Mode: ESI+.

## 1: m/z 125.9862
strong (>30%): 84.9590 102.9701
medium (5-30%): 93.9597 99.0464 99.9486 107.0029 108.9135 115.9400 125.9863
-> Likely inorganic or metal-containing ion. Observed at 46 s.

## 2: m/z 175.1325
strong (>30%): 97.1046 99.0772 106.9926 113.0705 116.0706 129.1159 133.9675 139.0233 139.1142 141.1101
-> Tentative composition C9H19O3+. A better scan would help confirm this. Much of the strong signal is not assigned to this ion. Observed at 56 s.

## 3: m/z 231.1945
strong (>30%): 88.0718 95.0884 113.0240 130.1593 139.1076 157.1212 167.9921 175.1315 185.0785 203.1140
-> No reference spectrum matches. No formula scored well. Precursor loses C4H8 to 175.1315. Observed at 59 s.

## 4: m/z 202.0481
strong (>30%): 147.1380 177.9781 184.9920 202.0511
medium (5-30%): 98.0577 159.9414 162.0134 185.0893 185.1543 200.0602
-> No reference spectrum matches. No formula scored well. Observed at 63 s.

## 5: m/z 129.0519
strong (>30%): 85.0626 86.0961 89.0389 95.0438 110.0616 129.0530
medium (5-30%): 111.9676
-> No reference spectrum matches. No formula scored well. Precursor loses CO2 to 85.0626. Observed at 114 s.

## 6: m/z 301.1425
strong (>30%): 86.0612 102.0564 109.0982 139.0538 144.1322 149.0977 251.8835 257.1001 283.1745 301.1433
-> Tentative composition C16H22NaO4+. Another ion of the same compound would help confirm this. Much of the strong signal is not assigned to this ion. Observed at 116 s.

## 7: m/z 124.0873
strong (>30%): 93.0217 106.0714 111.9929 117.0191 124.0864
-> Tentative composition C6H10N3+. Observed at 212 s.

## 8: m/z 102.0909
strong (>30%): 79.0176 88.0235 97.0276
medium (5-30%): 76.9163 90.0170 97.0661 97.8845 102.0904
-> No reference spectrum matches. No formula scored well. Observed at 232 s.

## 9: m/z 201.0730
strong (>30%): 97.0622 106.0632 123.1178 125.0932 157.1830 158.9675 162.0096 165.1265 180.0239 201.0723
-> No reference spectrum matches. No formula scored well. Observed at 280 s.

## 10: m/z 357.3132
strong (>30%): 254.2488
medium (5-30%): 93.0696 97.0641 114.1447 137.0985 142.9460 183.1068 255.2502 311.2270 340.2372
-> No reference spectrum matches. Tentative formulas, best first: C20H41N2O3+, score 0.09. Observed at 303 s.

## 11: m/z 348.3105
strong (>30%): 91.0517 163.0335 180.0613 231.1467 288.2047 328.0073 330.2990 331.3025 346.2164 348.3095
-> Tentative composition C19H42NO4+. Another ion of the same compound would help confirm this. Much of the strong signal is not assigned to this ion. Observed at 313 s.

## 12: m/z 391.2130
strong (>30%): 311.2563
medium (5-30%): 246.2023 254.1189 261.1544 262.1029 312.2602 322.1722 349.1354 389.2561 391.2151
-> Tentative composition C17H36NaO6S+. A better scan would help confirm this. Observed at 360 s.
Chance of each structure for C17H36O6S [M+Na]+: 2-(2-tridecoxyethoxy)ethyl hydrogen sulfate, CCCCCCCCCCCCCOCCOCCOS(=O)(=O)O, p=26% | none of these, p=74%
Annotated peaks: 311.2563: C17H36NaO3+ (loss of SO3) | 391.2151: C17H36NaO6S+ precursor

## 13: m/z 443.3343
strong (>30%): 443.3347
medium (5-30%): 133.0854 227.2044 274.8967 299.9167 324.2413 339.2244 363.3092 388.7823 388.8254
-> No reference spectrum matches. No formula scored well. Observed at 372 s.

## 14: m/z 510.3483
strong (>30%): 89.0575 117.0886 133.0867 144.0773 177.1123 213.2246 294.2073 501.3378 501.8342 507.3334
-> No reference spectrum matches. No formula scored well. Observed at 399 s.

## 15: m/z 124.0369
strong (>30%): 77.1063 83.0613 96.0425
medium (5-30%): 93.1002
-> Tentative composition C4H7NNaO2+. Observed at 426 s.

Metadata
Organism or sample type: Homo sapiens
Instrument: maXis
Treatment: common beauty products applied
Method: C18 positive ESI, maXis Q-TOF
Material: skin swab, Armpit
Time: week 5
Clinical group: healthy
Project: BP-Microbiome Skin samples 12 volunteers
